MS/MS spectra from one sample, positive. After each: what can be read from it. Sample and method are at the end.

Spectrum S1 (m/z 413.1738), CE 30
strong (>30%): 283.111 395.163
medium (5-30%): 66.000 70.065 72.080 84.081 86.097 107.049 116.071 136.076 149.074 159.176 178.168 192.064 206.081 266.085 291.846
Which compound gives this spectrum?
Likely formula C19H28N2O6S ([M+H]+, ion C19H29N2O6S+). A better scan would help confirm this. Confidence 0.93. RT 9.8 min.
Possible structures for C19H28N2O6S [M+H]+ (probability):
  0.16 CC(C)(CO)C(O)C(=O)NCCC(=O)NCCSC(=O)Cc1ccc(O)cc1 (in silico)
  0.84 none of these
Fragment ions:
  70.065: C4H8N+
  72.080: C4H10N+
  84.081: C5H10N+
  86.097: C5H12N+
  107.049: C7H7O+
  116.071: C5H10NO2+
  136.076: C8H10NO+
  149.074: C5H13N2OS+
  206.081: C11H12NO3+
  266.085: C13H16NO3S+ (loss of C6H13NO3)
  283.111: C13H19N2O3S+ (loss of C6H10O3)
  395.163: C19H27N2O5S+ (loss of H2O)

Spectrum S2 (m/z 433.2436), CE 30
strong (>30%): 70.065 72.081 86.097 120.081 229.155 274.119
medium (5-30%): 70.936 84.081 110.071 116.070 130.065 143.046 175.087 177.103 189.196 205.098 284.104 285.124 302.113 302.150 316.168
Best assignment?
Likely formula C22H32N4O5 ([M+H]+, ion C22H33N4O5+). A better scan would help confirm this. Confidence 0.88. RT 10.0 min.
Possible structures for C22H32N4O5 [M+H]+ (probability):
  0.12 CC(N)C(=O)NC(C(=O)NC(Cc1ccccc1)C(=O)N1CCCC1C(=O)O)C(C)C (in silico)
  0.88 none of these
Fragment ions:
  70.065: C4H8N+
  72.081: C4H10N+
  84.081: C5H10N+
  86.097: C5H12N+
  110.071: C5H8N3+
  116.070: C5H10NO2+
  120.081: C8H10N+
  130.065: C9H8N+
  143.046: C5H7N2O3+
  175.087: C10H11N2O+
  177.103: C10H13N2O+
  189.196: C10H25N2O+
  205.098: C11H13N2O2+
  229.155: C11H21N2O3+
  274.119: C14H16N3O3+ (loss of C8H17NO2)
  284.104: C17H16O4+•
  285.124: C16H17N2O3+ (loss of C6H16N2O2)
  302.113: C15H16N3O4+ (loss of C7H17NO)
  302.150: C16H20N3O3+ (loss of C6H13NO2)

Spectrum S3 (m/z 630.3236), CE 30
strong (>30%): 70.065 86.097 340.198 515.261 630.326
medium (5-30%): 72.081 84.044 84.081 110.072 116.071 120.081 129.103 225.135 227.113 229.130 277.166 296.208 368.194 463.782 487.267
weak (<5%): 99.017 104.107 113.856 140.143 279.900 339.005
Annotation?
Small ions: 129.103 C6H13N2O+, 120.081 C8H10N+, 116.071 C5H10NO2+, 110.072 C5H8N3+, 86.097 C5H12N+, 84.081 C5H10N+, 84.044 C4H6NO+, 72.081 C4H10N+, 70.065 C4H8N+. RT 9.9 min.

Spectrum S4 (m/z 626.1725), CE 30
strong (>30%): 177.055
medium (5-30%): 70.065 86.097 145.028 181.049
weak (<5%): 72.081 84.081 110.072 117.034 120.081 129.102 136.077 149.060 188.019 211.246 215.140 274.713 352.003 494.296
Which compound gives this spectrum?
Likely formula C27H28O16 ([M+NH4]+, ion C27H32NO16+). Confidence 0.76. RT 10.2 min.
Fragment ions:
  145.028: C9H5O2+
  177.055: C10H9O3+
  181.049: C9H9O4+

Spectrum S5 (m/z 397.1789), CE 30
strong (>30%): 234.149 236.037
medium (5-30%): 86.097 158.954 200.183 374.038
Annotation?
Formula candidates: C19H29N2O5S+ (score 0.43, explains 69%). Small ions: 86.097 C5H12N+. RT 10.0 min.

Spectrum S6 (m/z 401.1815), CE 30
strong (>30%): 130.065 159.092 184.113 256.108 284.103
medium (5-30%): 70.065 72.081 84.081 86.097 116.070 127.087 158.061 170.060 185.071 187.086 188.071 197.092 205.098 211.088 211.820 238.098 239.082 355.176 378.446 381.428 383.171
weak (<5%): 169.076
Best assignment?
Likely formula C20H24N4O5 ([M+H]+, ion C20H25N4O5+). Confidence 0.82. RT 9.9 min.
Fragment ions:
  70.065: C4H8N+
  72.081: C4H10N+
  84.081: C5H10N+
  86.097: C5H12N+
  116.070: C5H10NO2+
  127.087: C6H11N2O+
  130.065: C9H8N+
  158.061: C10H8NO+
  159.092: C10H11N2+
  169.076: C11H9N2+
  170.060: C11H8NO+
  184.113: C13H14N+
  185.071: C11H9N2O+
  187.086: C11H11N2O+
  188.071: C11H10NO2+
  197.092: C9H13N2O3+
  205.098: C11H13N2O2+ (loss of C9H12N2O3)
  211.088: C13H11N2O+ (loss of C7H14N2O4)
  238.098: C14H12N3O+ (loss of C6H13NO4)
  239.082: C14H11N2O2+ (loss of C6H14N2O3)
  256.108: C14H14N3O2+ (loss of C6H11NO3)
  284.103: C15H14N3O3+ (loss of C5H11NO2)
  355.176: C19H23N4O3+ (loss of CH2O2)
  383.171: C20H23N4O4+ (loss of H2O)

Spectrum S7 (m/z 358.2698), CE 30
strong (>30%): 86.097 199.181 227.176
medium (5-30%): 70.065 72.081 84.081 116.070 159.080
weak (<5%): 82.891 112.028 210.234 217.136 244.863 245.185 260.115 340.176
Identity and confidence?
Likely formula C18H35N3O4 ([M+H]+, ion C18H36N3O4+). Confidence 0.96. RT 10.0 min.
Possible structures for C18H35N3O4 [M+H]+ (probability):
  0.15 Leu-leu-leu, CC(C)CC(N)C(=O)NC(CC(C)C)C(=O)NC(CC(C)C)C(=O)O
  0.04 Ile-Ile-Ile, CCC(C)C(N)C(=O)NC(C(=O)NC(C(=O)O)C(C)CC)C(C)CC
  0.81 none of these
Fragment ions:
  70.065: C4H8N+
  72.081: C4H10N+
  84.081: C5H10N+
  86.097: C5H12N+
  116.070: C5H10NO2+
  159.080: C11H11O+ (loss of C7H25N3O3)
  199.181: C11H23N2O+ (loss of C7H13NO3)
  227.176: C12H23N2O2+ (loss of C6H13NO2)

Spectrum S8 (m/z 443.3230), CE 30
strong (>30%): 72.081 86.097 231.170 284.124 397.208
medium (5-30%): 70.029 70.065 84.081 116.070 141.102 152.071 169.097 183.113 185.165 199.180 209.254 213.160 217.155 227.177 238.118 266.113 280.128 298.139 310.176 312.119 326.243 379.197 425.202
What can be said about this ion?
Likely formula C22H42N4O5 ([M+H]+, ion C22H43N4O5+). A better scan would help confirm this. Confidence 0.92. RT 9.7 min.
Fragment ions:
  70.029: C3H4NO+
  70.065: C4H8N+
  72.081: C4H10N+
  84.081: C5H10N+
  86.097: C5H12N+
  116.070: C5H10NO2+
  141.102: C7H13N2O+
  152.071: C8H10NO2+
  169.097: C8H13N2O2+
  183.113: C9H15N2O2+
  185.165: C10H21N2O+
  199.180: C11H23N2O+
  213.160: C11H21N2O2+
  217.155: C10H21N2O3+
  227.177: C12H23N2O2+
  231.170: C11H23N2O3+
  238.118: C11H16N3O3+

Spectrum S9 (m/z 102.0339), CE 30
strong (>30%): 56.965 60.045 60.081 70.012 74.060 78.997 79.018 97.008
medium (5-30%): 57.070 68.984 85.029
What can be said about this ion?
Unassigned. The spectrum may be mixed. RT 10.0 min.

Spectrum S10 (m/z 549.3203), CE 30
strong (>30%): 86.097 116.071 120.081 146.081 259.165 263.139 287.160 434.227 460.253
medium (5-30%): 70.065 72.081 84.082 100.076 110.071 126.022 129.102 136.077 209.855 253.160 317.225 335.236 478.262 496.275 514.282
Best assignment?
Likely formula C26H45NO8S ([M+NH4]+, ion C26H49N2O8S+). Class: Steroids and steroid derivatives. A better scan would help confirm this. Confidence 0.72. RT 10.1 min.
Possible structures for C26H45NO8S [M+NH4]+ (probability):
  0.07 CC(CCC(=O)NCCS(=O)(=O)O)C1CCC2C3C(O)CC4C(O)C(O)CCC4(C)C3CC(O)C12C
  0.03 CC(CCC(=O)NCCS(=O)(=O)O)C1CCC2(O)C3C(O)CC4CC(O)CC(O)C4(C)C3CCC12C
  0.90 none of these
Fragment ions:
  70.065: C4H8N+
  72.081: C4H10N+
  84.082: C5H10N+
  86.097: C5H12N+
  100.076: C5H10NO+
  116.071: C5H10NO2+
  120.081: C8H10N+
  126.022: C2H8NO3S+
  129.102: C6H13N2O+
  136.077: C8H10NO+
  146.081: C6H12NO3+
  259.165: C12H23N2O4+
  263.139: C14H19N2O3+
  287.160: C13H23N2O5+
  460.253: C26H38NO4S+ (loss of H11NO4)
  478.262: C26H40NO5S+ (loss of H9NO3)
  514.282: C26H44NO7S+ (loss of H2O + NH3)

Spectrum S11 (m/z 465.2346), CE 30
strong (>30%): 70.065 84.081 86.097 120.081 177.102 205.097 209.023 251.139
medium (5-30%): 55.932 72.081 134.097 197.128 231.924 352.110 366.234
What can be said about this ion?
Ion formula probably C22H33N4O7+. Confidence 0.51. RT 9.8 min.
Fragment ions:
  70.065: C4H8N+
  72.081: C4H10N+
  84.081: C5H10N+
  86.097: C5H12N+
  120.081: C8H10N+
  134.097: C9H12N+
  177.102: C10H13N2O+
  197.128: C10H17N2O2+
  205.097: C11H13N2O2+
  251.139: C13H19N2O3+

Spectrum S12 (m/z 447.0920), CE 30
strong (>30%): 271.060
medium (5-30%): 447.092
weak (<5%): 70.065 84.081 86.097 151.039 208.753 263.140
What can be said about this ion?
Likely formula C21H18O11 ([M+H]+, ion C21H19O11+). Confidence 0.86. RT 9.7 min.
Fragment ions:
  271.060: C15H11O5+ (loss of C6H8O6)
  447.092: C21H19O11+ precursor

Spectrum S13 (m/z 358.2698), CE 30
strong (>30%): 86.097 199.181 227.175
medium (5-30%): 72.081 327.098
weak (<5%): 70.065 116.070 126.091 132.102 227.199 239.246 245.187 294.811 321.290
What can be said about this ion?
Likely formula C18H35N3O4 ([M+H]+, ion C18H36N3O4+). Confidence 0.98. RT 9.9 min.
Possible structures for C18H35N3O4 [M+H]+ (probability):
  0.15 Leu-leu-leu, CC(C)CC(N)C(=O)NC(CC(C)C)C(=O)NC(CC(C)C)C(=O)O
  0.04 Ile-Ile-Ile, CCC(C)C(N)C(=O)NC(C(=O)NC(C(=O)O)C(C)CC)C(C)CC
  0.81 none of these
Fragment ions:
  72.081: C4H10N+
  86.097: C5H12N+
  199.181: C11H23N2O+ (loss of C7H13NO3)
  227.175: C12H23N2O2+ (loss of C6H13NO2)
  245.187: C12H25N2O3+ (loss of C6H11NO)

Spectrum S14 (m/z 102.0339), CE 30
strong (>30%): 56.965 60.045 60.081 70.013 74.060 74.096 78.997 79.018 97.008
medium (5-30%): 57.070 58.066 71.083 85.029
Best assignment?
Unknown. The spectrum may be mixed. RT 10.1 min.

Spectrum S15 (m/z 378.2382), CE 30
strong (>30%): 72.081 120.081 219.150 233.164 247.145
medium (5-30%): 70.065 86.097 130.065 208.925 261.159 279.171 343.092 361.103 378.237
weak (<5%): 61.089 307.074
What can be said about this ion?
[M+H]+ of C20H31N3O4; a weak lead is Ile-Val-Phe, CCC(C)C(N)C(=O)NC(C(=O)NC(Cc1ccccc1)C(=O)O)C(C)C or something close to it. Class: Polypeptides. A better scan would help confirm this. Confidence 0.52. RT 9.7 min.
Possible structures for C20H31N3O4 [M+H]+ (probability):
  0.40 Ile-Val-Phe, CCC(C)C(N)C(=O)NC(C(=O)NC(Cc1ccccc1)C(=O)O)C(C)C
  0.04 Leu-Val-Phe, CC(C)CC(N)C(=O)NC(C(=O)NC(Cc1ccccc1)C(=O)O)C(C)C
  0.03 Val-Ile-Phe, CCC(C)C(NC(=O)C(N)C(C)C)C(=O)NC(Cc1ccccc1)C(=O)O
  0.53 none of these
Fragment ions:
  70.065: C4H8N+
  72.081: C4H10N+
  86.097: C5H12N+
  120.081: C8H10N+
  130.065: C9H8N+
  219.150: C13H19N2O+ (loss of C7H13NO3)
  233.164: C14H21N2O+ (loss of C6H11NO3)
  247.145: C14H19N2O2+ (loss of C6H13NO2)
  261.159: C15H21N2O2+ (loss of C5H11NO2)
  279.171: C15H23N2O3+ (loss of C5H9NO)
  378.237: C20H32N3O4+ precursor

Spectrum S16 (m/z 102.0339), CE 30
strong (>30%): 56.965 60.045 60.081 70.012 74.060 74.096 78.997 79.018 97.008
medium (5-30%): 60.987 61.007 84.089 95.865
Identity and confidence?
Unknown. The spectrum may be mixed. RT 10.0 min.

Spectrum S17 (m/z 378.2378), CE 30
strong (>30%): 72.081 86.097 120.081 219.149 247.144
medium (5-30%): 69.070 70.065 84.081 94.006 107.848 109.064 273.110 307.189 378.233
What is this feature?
[M+H]+ of C20H31N3O4; a weak lead is Phe-Leu-Val, CC(C)CC(NC(=O)C(N)Cc1ccccc1)C(=O)NC(C(=O)O)C(C)C or something close to it. Class: Polypeptides. Confidence 0.52. RT 10.1 min.
Fragment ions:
  69.070: C5H9+
  70.065: C4H8N+
  72.081: C4H10N+
  84.081: C5H10N+
  86.097: C5H12N+
  120.081: C8H10N+
  219.149: C13H19N2O+ (loss of C7H13NO3)
  247.144: C14H19N2O2+ (loss of C6H13NO2)
  307.189: C16H25N3O3+•

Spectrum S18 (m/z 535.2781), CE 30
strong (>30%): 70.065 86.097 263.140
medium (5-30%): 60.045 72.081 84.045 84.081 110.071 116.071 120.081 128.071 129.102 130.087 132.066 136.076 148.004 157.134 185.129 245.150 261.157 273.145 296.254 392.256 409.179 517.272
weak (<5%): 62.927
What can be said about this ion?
Small ions: 157.134 C8H17N2O+, 136.076 C8H10NO+, 132.066 C5H10NO3+, 130.087 C6H12NO2+, 129.102 C6H13N2O+, 128.071 C6H10NO2+, 120.081 C8H10N+, 116.071 C5H10NO2+, 110.071 C5H8N3+, 86.097 C5H12N+, 84.045 C4H6NO+, 72.081 C4H10N+, 70.065 C4H8N+, 60.045 C2H6NO+. The spectrum may be mixed. RT 9.9 min.

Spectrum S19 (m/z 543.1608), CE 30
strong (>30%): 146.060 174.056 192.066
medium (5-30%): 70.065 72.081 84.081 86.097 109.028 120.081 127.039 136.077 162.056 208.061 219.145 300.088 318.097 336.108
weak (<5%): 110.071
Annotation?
Formula candidates: C26H27N2O11+ (score 0.45, explains 86%). Small ions: 127.039 C6H7O3+, 120.081 C8H10N+, 109.028 C6H5O2+, 86.097 C5H12N+, 72.081 C4H10N+, 70.065 C4H8N+. RT 10.1 min.

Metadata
Instrument: Thermo Q Exactive Orbitrap
Run type: pooled QC
Sample: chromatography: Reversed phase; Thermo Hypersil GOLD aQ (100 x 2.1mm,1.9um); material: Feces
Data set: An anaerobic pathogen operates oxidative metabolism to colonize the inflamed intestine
